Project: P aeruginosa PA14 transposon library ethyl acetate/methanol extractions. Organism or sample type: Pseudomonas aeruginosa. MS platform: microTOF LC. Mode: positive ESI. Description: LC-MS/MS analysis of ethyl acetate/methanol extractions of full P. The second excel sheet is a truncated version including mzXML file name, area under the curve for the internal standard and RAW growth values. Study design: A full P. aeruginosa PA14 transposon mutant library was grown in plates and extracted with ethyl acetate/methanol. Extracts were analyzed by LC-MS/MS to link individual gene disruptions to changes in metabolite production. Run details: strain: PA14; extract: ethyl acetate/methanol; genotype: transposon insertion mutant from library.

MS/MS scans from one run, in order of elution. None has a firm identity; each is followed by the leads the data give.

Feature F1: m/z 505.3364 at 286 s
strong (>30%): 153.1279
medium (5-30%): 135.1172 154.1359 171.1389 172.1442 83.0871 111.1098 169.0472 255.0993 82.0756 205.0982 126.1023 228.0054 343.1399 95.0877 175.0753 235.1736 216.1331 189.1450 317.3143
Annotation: [M+H]+ of C26H48O9; probably Rha-C10-C10, CCCCCCCC(CC(=O)O)OC(=O)CC(CCCCCCC)OC1OC(C)C(O)C(O)C1O or a near isomer. Class: Fatty Acyls. Estimated probability 0.74.
Peak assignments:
83.0871 = C6H11+
135.1172 = C10H15+
153.1279 = C10H17O+
171.1389 = C10H19O2+
175.0753 = C11H11O2+
255.0993 = C16H15O3+
Ranked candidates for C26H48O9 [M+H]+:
Rha-C10-C10, CCCCCCCC(CC(=O)O)OC(=O)CC(CCCCCCC)OC1OC(C)C(O)C(O)C1O (0.74)
not listed (0.26)

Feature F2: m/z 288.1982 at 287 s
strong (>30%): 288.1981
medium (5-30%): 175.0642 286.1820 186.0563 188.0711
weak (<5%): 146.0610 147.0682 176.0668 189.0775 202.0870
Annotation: Likely calcium adduct ion: CaC17H30N+. Estimated probability 0.56.

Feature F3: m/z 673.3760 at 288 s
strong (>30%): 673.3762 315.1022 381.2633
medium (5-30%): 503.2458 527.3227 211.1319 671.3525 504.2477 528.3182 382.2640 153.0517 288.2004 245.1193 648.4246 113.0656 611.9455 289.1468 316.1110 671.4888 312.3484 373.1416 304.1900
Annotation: Tentatively Rha-Rha-C10-C10, CCCCCCCC(CC(=O)O)OC(=O)CC(CCCCCCC)OC1OC(C)C(O)C(O)C1OC1OC(C)C(O)C(O)C1O or a related isomer (C32H58O13, [M+Na]+). Class: Fatty Acyls. Estimated probability 0.62.
Peak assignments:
153.0517 = C6H10NaO3+
245.1193 = C15H17O3+
289.1468 = C17H21O4+
673.3762 = C32H58NaO13+ (precursor)
Ranked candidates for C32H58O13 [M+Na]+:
Rha-Rha-C10-C10, CCCCCCCC(CC(=O)O)OC(=O)CC(CCCCCCC)OC1OC(C)C(O)C(O)C1OC1OC(C)C(O)C(O)C1O (0.62)
CCCCCCCC(CC(=O)O)OC(=O)CC(CCCCCCC)OC1OC(C)C(O)C(OC2OC(C)C(O)C(O)C2O)C1O (0.06)
CCCCCCCC(CC(=O)O)OC(=O)CC(CCCCCCC)OC1(OC2OC(C)C(O)C(O)C2O)COC(C)C(O)C1O (0.05)
CCCCCC(C)C(CC(=O)O)OC(=O)CC(OC1OC(C)C(O)C(O)C1OC1OC(C)C(O)C(O)C1O)C(C)CCCCC (0.04)
not listed (0.23)

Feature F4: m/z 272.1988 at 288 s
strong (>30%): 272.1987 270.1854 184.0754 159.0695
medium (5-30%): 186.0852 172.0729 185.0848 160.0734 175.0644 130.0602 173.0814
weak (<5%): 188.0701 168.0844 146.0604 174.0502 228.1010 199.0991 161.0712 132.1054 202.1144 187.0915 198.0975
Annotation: Likely magnesium adduct ion: MgC13H27N3Na+. A better scan would help confirm this. Estimated probability 0.63.

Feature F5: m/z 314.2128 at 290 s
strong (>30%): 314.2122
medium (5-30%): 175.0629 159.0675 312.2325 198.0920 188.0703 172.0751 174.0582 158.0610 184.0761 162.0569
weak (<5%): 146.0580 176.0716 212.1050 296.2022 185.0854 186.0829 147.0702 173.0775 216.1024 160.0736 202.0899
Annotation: Ion formula probably C20H28NO2+. Estimated probability 0.74.
Peak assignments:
158.0610 = C10H8NO+
162.0569 = C9H8NO2+
172.0751 = C11H10NO+
176.0716 = C10H10NO2+
184.0761 = C12H10NO+
188.0703 = C11H10NO2+
198.0920 = C13H12NO+
212.1050 = C14H14NO+
216.1024 = C13H14NO2+ loss of C7H14
296.2022 = C20H26NO+ loss of H2O
314.2122 = C20H28NO2+ (precursor)
Ranked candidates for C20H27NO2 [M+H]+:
1-hydroxy-2-[(Z)-undec-4-enyl]quinolin-4-one, CCCCCCC=CCCCc1cc(=O)c2ccccc2n1O (0.07)
1-methoxy-3-methyl-2-[(E)-non-2-enyl]quinolin-4-one, CCCCCCC=CCc1c(C)c(=O)c2ccccc2n1OC (0.05)
not listed (0.88)

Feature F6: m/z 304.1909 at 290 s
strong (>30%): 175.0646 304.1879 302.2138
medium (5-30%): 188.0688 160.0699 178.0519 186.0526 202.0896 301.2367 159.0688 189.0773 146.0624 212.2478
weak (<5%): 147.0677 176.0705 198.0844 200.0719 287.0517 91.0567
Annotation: Ion formula probably C18H26NO3+. A better scan would help confirm this. Estimated probability 0.80.
Peak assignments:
178.0519 = C9H8NO3+
188.0688 = C11H10NO2+
304.1879 = C18H26NO3+ (precursor)

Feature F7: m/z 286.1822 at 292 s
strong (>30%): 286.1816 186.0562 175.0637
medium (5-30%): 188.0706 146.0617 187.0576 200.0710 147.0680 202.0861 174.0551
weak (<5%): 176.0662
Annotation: Likely calcium adduct ion: CaC15H29NNa+. Estimated probability 0.79.

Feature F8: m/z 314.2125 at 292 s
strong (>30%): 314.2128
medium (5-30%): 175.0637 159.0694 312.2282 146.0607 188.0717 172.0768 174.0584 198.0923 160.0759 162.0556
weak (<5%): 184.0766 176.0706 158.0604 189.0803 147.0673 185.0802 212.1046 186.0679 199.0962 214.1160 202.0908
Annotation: C20H28NO2+; most likely C20H27NO2 as [M+H]+. No structure assigned. Class: Quinolines and derivatives. Estimated probability 0.88.
Peak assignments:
146.0607 = C9H8NO+
158.0604 = C10H8NO+
160.0759 = C10H10NO+
162.0556 = C9H8NO2+
172.0768 = C11H10NO+
176.0706 = C10H10NO2+
184.0766 = C12H10NO+
188.0717 = C11H10NO2+
198.0923 = C13H12NO+
212.1046 = C14H14NO+
314.2128 = C20H28NO2+ (precursor)
Ranked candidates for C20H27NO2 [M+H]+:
1-hydroxy-2-[(Z)-undec-4-enyl]quinolin-4-one, CCCCCCC=CCCCc1cc(=O)c2ccccc2n1O (0.27)
1-methoxy-3-methyl-2-[(E)-non-2-enyl]quinolin-4-one, CCCCCCC=CCc1c(C)c(=O)c2ccccc2n1OC (0.04)
not listed (0.69)

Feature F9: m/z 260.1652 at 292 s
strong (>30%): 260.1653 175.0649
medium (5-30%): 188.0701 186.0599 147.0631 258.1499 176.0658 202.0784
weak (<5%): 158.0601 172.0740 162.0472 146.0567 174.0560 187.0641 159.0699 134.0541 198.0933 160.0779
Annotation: Tentatively 2-heptyl-3-hydroxy-4(1H)-Quinolone, CCCCCCCc1nc2ccccc2c(O)c1O (C16H21NO2, [M+H]+).

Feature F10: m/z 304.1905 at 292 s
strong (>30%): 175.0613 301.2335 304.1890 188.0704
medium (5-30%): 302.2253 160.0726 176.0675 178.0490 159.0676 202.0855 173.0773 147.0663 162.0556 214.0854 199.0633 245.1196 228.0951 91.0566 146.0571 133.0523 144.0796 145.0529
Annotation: Ion formula probably C18H26NO3+. Estimated probability 0.90.
Peak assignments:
144.0796 = C10H10N+
162.0556 = C9H8NO2+
178.0490 = C9H8NO3+
188.0704 = C11H10NO2+
202.0855 = C12H12NO2+
245.1196 = C15H17O3+ loss of C3H9N
304.1890 = C18H26NO3+ (precursor)

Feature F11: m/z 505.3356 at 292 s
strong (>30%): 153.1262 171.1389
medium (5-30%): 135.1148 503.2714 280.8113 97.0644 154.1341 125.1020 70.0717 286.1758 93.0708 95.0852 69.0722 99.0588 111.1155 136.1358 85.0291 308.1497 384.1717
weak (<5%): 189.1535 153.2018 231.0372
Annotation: [M+H]+ of C26H48O9; probably Rha-C10-C10, CCCCCCCC(CC(=O)O)OC(=O)CC(CCCCCCC)OC1OC(C)C(O)C(O)C1O or a near isomer. Estimated probability 0.75.
Peak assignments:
85.0291 = C4H5O2+
93.0708 = C7H9+
95.0852 = C7H11+
97.0644 = C6H9O+
111.1155 = C8H15+
153.1262 = C10H17O+
171.1389 = C10H19O2+
Ranked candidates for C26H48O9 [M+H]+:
Rha-C10-C10, CCCCCCCC(CC(=O)O)OC(=O)CC(CCCCCCC)OC1OC(C)C(O)C(O)C1O (0.75)
not listed (0.25)

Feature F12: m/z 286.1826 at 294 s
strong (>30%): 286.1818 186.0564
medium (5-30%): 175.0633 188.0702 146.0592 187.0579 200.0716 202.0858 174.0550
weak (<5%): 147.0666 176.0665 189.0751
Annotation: Likely calcium adduct ion: CaC15H29NNa+. Estimated probability 0.79.

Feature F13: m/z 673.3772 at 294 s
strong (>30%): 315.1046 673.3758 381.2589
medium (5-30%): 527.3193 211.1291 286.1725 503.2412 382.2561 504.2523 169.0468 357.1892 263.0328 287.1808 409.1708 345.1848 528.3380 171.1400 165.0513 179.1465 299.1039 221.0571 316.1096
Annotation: Ion formula probably C32H58NaO13+. Estimated probability 0.64.
Peak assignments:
165.0513 = C7H10NaO3+
169.0468 = C6H10NaO4+
171.1400 = C10H19O2+
211.1291 = C10H20NaO3+
381.2589 = C20H38NaO5+
503.2412 = C22H40NaO11+
527.3193 = C26H48NaO9+
673.3758 = C32H58NaO13+ (precursor)
Ranked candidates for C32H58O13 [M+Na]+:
Rha-Rha-C10-C10, CCCCCCCC(CC(=O)O)OC(=O)CC(CCCCCCC)OC1OC(C)C(O)C(O)C1OC1OC(C)C(O)C(O)C1O (0.38)
CCCCCCCC(CC(=O)O)OC(=O)CC(CCCCCCC)OC1OC(C)C(O)C(OC2OC(C)C(O)C(O)C2O)C1O (0.07)
CCCCCC(C)C(CC(=O)O)OC(=O)CC(OC1OC(C)C(O)C(O)C1OC1OC(C)C(O)C(O)C1O)C(C)CCCCC (0.05)
not listed (0.50)

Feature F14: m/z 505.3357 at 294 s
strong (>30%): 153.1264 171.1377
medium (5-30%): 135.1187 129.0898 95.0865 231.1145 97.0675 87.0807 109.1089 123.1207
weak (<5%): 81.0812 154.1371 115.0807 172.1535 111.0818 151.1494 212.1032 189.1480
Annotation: [M+H]+ of C26H48O9; probably Rha-C10-C10, CCCCCCCC(CC(=O)O)OC(=O)CC(CCCCCCC)OC1OC(C)C(O)C(O)C1O or a near isomer. Class: Fatty Acyls. Estimated probability 0.75.
Peak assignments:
87.0807 = C5H11O+
95.0865 = C7H11+
111.0818 = C7H11O+
129.0898 = C7H13O2+
135.1187 = C10H15+
151.1494 = C11H19+
153.1264 = C10H17O+
171.1377 = C10H19O2+
189.1480 = C10H21O3+
231.1145 = C18H15+
Ranked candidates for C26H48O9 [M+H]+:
Rha-C10-C10, CCCCCCCC(CC(=O)O)OC(=O)CC(CCCCCCC)OC1OC(C)C(O)C(O)C1O (0.75)
not listed (0.25)

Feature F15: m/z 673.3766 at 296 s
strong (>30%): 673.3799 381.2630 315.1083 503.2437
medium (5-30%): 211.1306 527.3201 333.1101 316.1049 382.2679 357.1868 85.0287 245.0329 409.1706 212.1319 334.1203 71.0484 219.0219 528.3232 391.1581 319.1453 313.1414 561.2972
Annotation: Tentatively Rha-Rha-C10-C10, CCCCCCCC(CC(=O)O)OC(=O)CC(CCCCCCC)OC1OC(C)C(O)C(O)C1OC1OC(C)C(O)C(O)C1O or a related isomer (C32H58O13, [M+Na]+). Class: Fatty Acyls. Estimated probability 0.62.
Peak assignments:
71.0484 = C4H7O+
85.0287 = C4H5O2+
527.3201 = C26H48NaO9+
673.3799 = C32H58NaO13+ (precursor)
Ranked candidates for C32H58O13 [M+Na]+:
Rha-Rha-C10-C10, CCCCCCCC(CC(=O)O)OC(=O)CC(CCCCCCC)OC1OC(C)C(O)C(O)C1OC1OC(C)C(O)C(O)C1O (0.62)
CCCCCCCC(CC(=O)O)OC(=O)CC(CCCCCCC)OC1OC(C)C(O)C(OC2OC(C)C(O)C(O)C2O)C1O (0.06)
CCCCCCCC(CC(=O)O)OC(=O)CC(CCCCCCC)OC1(OC2OC(C)C(O)C(O)C2O)COC(C)C(O)C1O (0.05)
CCCCCC(C)C(CC(=O)O)OC(=O)CC(OC1OC(C)C(O)C(O)C1OC1OC(C)C(O)C(O)C1O)C(C)CCCCC (0.04)
not listed (0.23)

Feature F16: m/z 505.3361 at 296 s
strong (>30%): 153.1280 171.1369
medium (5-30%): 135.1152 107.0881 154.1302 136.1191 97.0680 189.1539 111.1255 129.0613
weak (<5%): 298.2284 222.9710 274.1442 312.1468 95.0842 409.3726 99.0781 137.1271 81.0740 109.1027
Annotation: Tentatively Rha-C10-C10, CCCCCCCC(CC(=O)O)OC(=O)CC(CCCCCCC)OC1OC(C)C(O)C(O)C1O or a related isomer (C26H48O9, [M+H]+). A better scan would help confirm this. Estimated probability 0.66.
Peak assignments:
95.0842 = C7H11+
109.1027 = C8H13+
135.1152 = C10H15+
153.1280 = C10H17O+
171.1369 = C10H19O2+
Ranked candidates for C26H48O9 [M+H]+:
Rha-C10-C10, CCCCCCCC(CC(=O)O)OC(=O)CC(CCCCCCC)OC1OC(C)C(O)C(O)C1O (0.42)
not listed (0.58)

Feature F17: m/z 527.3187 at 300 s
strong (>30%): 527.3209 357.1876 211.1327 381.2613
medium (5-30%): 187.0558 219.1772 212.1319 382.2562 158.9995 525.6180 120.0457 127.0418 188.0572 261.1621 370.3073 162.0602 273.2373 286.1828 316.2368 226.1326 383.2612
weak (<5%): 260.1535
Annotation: Tentatively Rha-C10-C10, CCCCCCCC(CC(=O)O)OC(=O)CC(CCCCCCC)OC1OC(C)C(O)C(O)C1O or a related isomer (C26H48O9, [M+Na]+). Estimated probability 0.52.
Peak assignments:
381.2613 = C20H38NaO5+
527.3209 = C26H48NaO9+ (precursor)
Ranked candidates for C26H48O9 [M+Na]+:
Rha-C10-C10, CCCCCCCC(CC(=O)O)OC(=O)CC(CCCCCCC)OC1OC(C)C(O)C(O)C1O (0.52)
CCCCCCCCC(OC(=O)CC(CCCCCCC)OC1OC(C)C(O)C(O)C1O)C(=O)O (0.05)
CCCCCCCCC(O)C(=O)OC(=O)CCCCCCCCC(O)C1OC(C)C(O)C(O)C1O (0.03)
CC1OC(OCCCCCCCCCC(=O)OCCCCCCCCCC(=O)O)C(O)C(O)C1O (0.03)
not listed (0.37)

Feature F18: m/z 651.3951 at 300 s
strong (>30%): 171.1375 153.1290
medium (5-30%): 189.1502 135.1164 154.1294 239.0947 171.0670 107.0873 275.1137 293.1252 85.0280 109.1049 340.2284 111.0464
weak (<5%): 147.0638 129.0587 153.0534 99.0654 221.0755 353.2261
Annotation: Tentatively Rha-Rha-C10-C10, CCCCCCCC(CC(=O)O)OC(=O)CC(CCCCCCC)OC1OC(C)C(O)C(O)C1OC1OC(C)C(O)C(O)C1O or a related isomer (C32H58O13, [M+H]+). Estimated probability 0.60.
Peak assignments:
85.0280 = C4H5O2+
107.0873 = C8H11+
135.1164 = C10H15+
147.0638 = C6H11O4+
153.0534 = C8H9O3+
153.1290 = C10H17O+
171.0670 = C8H11O4+
171.1375 = C10H19O2+
189.1502 = C10H21O3+
275.1137 = C12H19O7+
293.1252 = C12H21O8+
353.2261 = C27H29+
Ranked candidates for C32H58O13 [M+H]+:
Rha-Rha-C10-C10, CCCCCCCC(CC(=O)O)OC(=O)CC(CCCCCCC)OC1OC(C)C(O)C(O)C1OC1OC(C)C(O)C(O)C1O (0.60)
CCCCCCCC(CC(=O)O)OC(=O)CC(CCCCCCC)OC1OC(C)C(O)C(OC2OC(C)C(O)C(O)C2O)C1O (0.12)
not listed (0.28)

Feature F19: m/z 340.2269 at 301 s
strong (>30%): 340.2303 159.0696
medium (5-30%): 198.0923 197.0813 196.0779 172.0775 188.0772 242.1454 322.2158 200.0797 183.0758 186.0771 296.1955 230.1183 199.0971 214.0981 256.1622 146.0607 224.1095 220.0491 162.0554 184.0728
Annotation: Ion formula probably C22H30NO2+. A better scan would help confirm this. Estimated probability 0.82.
Peak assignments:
146.0607 = C9H8NO+
162.0554 = C9H8NO2+
172.0775 = C11H10NO+
196.0779 = C13H10NO+
198.0923 = C13H12NO+
224.1095 = C15H14NO+
230.1183 = C14H16NO2+
322.2158 = C22H28NO+ loss of H2O
340.2303 = C22H30NO2+ (precursor)

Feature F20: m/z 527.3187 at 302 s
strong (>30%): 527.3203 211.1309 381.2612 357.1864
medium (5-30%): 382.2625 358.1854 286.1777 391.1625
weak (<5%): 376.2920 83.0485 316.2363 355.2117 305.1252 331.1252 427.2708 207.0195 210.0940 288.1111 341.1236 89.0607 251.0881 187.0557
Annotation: [M+Na]+ of C26H48O9; probably Rha-C10-C10, CCCCCCCC(CC(=O)O)OC(=O)CC(CCCCCCC)OC1OC(C)C(O)C(O)C1O or a near isomer. Estimated probability 0.76.
Peak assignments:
89.0607 = C4H9O2+
305.1252 = C13H21O8+
341.1236 = C14H22NaO8+
381.2612 = C20H38NaO5+
527.3203 = C26H48NaO9+ (precursor)
Ranked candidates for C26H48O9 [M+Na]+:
Rha-C10-C10, CCCCCCCC(CC(=O)O)OC(=O)CC(CCCCCCC)OC1OC(C)C(O)C(O)C1O (0.76)
not listed (0.24)

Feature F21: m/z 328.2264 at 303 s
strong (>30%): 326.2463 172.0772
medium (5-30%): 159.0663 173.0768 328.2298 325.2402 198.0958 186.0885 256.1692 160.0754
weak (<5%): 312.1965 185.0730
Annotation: C21H30NO2+; most likely C21H29NO2 as [M+H]+. No structure assigned. Some main peaks are unassigned, so the spectrum may be mixed.

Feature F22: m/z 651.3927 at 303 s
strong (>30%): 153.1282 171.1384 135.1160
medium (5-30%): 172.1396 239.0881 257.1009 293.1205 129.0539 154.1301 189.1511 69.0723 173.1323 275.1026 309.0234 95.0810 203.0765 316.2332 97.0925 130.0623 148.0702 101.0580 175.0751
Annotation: Tentatively Rha-Rha-C10-C10, CCCCCCCC(CC(=O)O)OC(=O)CC(CCCCCCC)OC1OC(C)C(O)C(O)C1OC1OC(C)C(O)C(O)C1O or a related isomer (C32H58O13, [M+H]+). Estimated probability 0.58.
Peak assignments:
101.0580 = C5H9O2+
129.0539 = C6H9O3+
135.1160 = C10H15+
153.1282 = C10H17O+
171.1384 = C10H19O2+
173.1323 = C13H17+
175.0751 = C11H11O2+
239.0881 = C19H11+
257.1009 = C12H17O6+
Ranked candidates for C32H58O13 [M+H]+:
Rha-Rha-C10-C10, CCCCCCCC(CC(=O)O)OC(=O)CC(CCCCCCC)OC1OC(C)C(O)C(O)C1OC1OC(C)C(O)C(O)C1O (0.58)
CCCCCCCC(CC(=O)O)OC(=O)CC(CCCCCCC)OC1OC(C)C(O)C(OC2OC(C)C(O)C(O)C2O)C1O (0.12)
not listed (0.30)
